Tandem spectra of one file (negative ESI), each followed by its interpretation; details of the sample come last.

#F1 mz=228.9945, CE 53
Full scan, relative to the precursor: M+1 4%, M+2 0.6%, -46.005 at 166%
68.9959=100(CF3-) 112.9872=32 182.9898=8(C3HF6O2- (CH2O2 lost))
Interpretation: Ion formula probably C4H3F6O4-. (p = 0.84). tR 166 s.

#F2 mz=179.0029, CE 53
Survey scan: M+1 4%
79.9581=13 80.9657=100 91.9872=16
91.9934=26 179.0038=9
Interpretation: Likely inorganic or metal-containing ion. A better scan would help confirm this. (p = 0.78). tR 166 s.

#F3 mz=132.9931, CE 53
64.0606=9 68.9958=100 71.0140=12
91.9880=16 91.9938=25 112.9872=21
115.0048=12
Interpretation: Unknown. The spectrum may be mixed. tR 163 s.

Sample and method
Mass spectrometer: Thermo Q Exactive Orbitrap
Run details: run type: pooled QC; sample source: Quality Control; chromatography: HILIC; Merck SeQuant ZIC-HILIC (150 x 2.1 mm, 5 µm); treatment group: Quality Control; material: Duodenum
Project: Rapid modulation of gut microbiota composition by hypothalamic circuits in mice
